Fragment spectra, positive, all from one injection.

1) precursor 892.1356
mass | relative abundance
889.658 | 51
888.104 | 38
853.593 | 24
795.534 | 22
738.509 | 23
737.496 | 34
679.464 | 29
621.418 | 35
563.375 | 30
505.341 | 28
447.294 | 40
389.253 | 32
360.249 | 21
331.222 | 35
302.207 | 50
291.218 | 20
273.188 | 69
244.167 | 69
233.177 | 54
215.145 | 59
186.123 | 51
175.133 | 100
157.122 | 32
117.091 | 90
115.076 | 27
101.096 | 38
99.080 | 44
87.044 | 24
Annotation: Fragments with one fitting formula: 115.076 C6H11O2+, 87.044 C4H7O2+. No formula scored well. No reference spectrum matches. tR 9.3 min.

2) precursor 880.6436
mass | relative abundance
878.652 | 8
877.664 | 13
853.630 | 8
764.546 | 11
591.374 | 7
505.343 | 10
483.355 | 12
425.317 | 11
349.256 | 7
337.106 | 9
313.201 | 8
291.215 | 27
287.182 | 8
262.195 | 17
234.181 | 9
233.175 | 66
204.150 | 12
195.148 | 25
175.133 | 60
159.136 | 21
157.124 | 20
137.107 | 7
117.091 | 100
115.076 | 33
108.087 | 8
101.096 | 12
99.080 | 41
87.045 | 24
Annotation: Fragments with one fitting formula: 137.107 C8H13N2+, 115.076 C6H11O2+. No formula scored well. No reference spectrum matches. tR 9.3 min.

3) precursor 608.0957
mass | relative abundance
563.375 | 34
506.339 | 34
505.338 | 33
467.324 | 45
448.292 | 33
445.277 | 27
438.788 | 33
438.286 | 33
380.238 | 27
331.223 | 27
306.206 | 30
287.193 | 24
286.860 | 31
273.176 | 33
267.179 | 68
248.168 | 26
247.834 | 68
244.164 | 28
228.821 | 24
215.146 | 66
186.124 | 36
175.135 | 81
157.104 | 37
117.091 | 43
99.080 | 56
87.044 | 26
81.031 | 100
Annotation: Fragments with one fitting formula: 117.091 C6H13O2+, 87.044 C4H7O2+. No formula scored well. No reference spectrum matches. tR 9.3 min.

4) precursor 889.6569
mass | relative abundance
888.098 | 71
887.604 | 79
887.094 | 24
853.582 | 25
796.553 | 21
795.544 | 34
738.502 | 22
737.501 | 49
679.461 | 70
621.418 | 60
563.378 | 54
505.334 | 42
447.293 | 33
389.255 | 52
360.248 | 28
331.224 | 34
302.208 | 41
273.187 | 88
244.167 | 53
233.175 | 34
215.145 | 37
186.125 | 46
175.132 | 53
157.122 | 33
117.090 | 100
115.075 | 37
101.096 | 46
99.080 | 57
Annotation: Fragments with one fitting formula: 101.096 C6H13O+. No formula scored well. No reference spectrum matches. tR 9.3 min.

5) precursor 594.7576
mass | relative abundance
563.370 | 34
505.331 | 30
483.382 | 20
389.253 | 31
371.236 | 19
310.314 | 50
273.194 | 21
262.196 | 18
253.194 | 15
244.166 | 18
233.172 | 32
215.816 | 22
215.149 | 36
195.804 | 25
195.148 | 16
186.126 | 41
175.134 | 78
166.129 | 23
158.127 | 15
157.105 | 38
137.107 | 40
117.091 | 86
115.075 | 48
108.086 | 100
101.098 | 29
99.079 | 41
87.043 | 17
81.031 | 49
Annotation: Fragments with one fitting formula: 137.107 C8H13N2+. No formula scored well. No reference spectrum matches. tR 9.3 min.

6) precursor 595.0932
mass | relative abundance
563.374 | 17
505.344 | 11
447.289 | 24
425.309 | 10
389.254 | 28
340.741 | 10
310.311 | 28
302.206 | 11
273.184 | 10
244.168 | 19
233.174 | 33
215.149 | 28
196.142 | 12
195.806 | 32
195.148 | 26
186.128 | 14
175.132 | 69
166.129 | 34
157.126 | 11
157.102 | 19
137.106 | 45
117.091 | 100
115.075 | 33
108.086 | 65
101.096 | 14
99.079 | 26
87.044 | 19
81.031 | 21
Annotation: Fragments with one fitting formula: 117.091 C6H13O2+, 87.044 C4H7O2+. No formula scored well. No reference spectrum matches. tR 9.4 min.

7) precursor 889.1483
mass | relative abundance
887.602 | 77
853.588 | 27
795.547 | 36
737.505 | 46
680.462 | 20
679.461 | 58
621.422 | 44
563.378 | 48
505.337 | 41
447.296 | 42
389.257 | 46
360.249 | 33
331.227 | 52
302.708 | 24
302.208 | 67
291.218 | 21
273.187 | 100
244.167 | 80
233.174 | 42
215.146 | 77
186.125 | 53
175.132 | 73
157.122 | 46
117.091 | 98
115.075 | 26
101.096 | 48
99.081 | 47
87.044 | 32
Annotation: Fragments with one fitting formula: 157.122 C9H17O2+, 99.081 C6H11O+, 87.044 C4H7O2+. No formula scored well. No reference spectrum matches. tR 9.4 min.

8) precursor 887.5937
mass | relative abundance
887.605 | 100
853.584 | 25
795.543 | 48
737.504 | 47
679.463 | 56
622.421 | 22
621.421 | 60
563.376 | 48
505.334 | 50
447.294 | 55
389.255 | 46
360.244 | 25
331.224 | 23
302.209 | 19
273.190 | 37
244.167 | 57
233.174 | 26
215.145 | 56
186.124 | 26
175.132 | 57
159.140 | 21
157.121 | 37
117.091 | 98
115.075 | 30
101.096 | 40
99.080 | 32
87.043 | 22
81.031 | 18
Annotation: Fragments with one fitting formula: 87.043 C4H7O2+. No formula scored well. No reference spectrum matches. tR 9.4 min.

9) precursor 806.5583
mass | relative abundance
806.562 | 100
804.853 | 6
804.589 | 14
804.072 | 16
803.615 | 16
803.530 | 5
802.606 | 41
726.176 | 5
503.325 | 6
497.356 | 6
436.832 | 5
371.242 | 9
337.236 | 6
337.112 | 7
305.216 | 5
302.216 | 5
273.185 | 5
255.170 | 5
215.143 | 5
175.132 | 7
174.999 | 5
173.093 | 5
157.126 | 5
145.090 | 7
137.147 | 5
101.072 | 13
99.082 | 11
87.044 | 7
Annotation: Fragments with one fitting formula: 87.044 C4H7O2+. No formula scored well. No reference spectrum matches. tR 9.4 min.

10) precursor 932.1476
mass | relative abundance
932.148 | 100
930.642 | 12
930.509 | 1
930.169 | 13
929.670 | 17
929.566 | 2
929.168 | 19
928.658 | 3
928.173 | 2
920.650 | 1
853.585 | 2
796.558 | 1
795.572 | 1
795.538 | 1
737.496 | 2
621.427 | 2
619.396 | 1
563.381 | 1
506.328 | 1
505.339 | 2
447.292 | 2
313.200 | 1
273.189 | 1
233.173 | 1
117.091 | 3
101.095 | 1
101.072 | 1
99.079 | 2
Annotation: Fragments with one fitting formula: 117.091 C6H13O2+, 101.072 C4H9N2O+. No formula scored well. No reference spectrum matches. tR 9.5 min.

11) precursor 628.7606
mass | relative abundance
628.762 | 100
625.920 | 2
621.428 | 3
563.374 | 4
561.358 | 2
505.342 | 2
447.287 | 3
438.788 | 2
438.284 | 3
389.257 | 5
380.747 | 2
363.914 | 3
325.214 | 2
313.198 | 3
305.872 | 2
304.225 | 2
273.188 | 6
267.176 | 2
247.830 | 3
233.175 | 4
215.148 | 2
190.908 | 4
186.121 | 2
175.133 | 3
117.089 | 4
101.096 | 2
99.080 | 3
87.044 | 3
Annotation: Reads as inorganic or metal-containing ion. A better scan would help confirm this. Confidence 0.77. tR 9.5 min.

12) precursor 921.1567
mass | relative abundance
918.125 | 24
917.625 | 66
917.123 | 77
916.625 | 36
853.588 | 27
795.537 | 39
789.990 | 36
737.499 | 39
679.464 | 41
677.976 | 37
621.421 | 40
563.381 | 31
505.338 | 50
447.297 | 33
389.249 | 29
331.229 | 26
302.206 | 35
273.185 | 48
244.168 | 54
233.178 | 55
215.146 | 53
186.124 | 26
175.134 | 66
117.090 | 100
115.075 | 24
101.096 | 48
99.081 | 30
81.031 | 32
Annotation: Fragments with one fitting formula: 99.081 C6H11O+. No formula scored well. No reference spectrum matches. tR 9.5 min.

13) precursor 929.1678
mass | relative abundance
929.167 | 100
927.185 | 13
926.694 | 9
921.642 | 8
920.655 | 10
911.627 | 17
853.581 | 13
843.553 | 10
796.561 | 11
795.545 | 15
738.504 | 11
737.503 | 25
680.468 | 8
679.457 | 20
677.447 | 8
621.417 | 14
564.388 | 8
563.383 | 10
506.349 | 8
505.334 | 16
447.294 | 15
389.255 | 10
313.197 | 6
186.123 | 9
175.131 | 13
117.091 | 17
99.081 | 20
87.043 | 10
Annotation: Fragments with one fitting formula: 117.091 C6H13O2+, 99.081 C6H11O+, 87.043 C4H7O2+. No formula scored well. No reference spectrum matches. tR 9.5 min.

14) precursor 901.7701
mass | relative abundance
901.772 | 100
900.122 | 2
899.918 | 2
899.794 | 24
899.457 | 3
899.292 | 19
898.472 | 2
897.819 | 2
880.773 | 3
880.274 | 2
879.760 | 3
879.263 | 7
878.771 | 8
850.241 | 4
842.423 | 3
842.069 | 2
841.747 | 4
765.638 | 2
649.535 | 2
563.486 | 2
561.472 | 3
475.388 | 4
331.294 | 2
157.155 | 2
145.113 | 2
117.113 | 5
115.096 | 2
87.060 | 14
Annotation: Losses from the precursor: C2H4O2 to 841.747. Fragments with one fitting formula: 117.113 C4H13N4+. No formula scored well. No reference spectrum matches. tR 9.5 min.

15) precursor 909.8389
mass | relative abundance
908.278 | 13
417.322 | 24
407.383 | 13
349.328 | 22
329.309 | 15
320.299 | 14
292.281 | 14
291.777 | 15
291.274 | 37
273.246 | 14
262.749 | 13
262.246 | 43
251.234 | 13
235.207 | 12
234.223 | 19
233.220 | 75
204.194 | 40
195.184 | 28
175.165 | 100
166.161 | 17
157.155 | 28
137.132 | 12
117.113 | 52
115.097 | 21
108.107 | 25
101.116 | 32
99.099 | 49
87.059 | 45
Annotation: Fragments with one fitting formula: 137.132 C10H17+, 117.113 C4H13N4+, 115.097 C4H11N4+. No formula scored well. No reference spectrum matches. tR 9.5 min.

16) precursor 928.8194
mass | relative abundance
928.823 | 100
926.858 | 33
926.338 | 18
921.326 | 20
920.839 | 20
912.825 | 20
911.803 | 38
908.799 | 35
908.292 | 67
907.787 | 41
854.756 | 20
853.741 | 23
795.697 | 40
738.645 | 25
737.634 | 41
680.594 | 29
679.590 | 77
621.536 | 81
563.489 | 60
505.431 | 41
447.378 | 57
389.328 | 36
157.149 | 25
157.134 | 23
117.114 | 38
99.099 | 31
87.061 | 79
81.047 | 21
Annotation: Fragments with one fitting formula: 157.134 C8H17N2O+, 117.114 C4H13N4+. No formula scored well. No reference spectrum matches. tR 9.6 min.

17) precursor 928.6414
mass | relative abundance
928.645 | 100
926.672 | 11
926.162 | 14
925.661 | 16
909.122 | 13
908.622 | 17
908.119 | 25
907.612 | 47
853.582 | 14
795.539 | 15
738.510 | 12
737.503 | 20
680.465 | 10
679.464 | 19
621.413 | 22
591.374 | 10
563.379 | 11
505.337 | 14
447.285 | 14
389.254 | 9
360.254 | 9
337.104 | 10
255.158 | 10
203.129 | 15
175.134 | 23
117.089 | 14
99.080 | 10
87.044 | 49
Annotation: Fragments with one fitting formula: 87.044 C4H7O2+. No formula scored well. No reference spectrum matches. tR 9.7 min.

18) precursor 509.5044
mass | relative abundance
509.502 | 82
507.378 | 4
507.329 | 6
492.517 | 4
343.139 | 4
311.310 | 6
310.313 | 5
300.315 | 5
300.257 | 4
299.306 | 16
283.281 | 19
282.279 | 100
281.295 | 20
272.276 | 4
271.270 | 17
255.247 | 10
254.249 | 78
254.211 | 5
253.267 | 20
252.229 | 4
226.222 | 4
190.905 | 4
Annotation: Tentatively N-[2-(tetradecanoylamino)ethyl]hexadecanamide, CCCCCCCCCCCCCCCC(=O)NCCNC(=O)CCCCCCCCCCCCC or a related isomer (C32H64N2O2, [M+H]+). A better scan would help confirm this. Confidence 0.61. tR 9.7 min.
Possible structures for C32H64N2O2 [M+H]+ (probability): N-[2-(tetradecanoylamino)ethyl]hexadecanamide, CCCCCCCCCCCCCCCC(=O)NCCNC(=O)CCCCCCCCCCCCC: 0.61; not listed: 0.39

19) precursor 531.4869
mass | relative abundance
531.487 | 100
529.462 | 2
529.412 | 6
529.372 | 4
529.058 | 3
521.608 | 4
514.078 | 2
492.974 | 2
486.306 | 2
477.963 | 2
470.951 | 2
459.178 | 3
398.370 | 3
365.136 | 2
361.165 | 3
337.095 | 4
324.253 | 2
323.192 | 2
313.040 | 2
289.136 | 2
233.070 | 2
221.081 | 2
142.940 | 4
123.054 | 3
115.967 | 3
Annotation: Ion formula probably C32H64N2NaO2+. This ion alone may not settle the call. tR 9.7 min.

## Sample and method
Organism: Homo sapiens
Instrument: maXis
This injection: material: feces
Dataset: Danone fermentation study
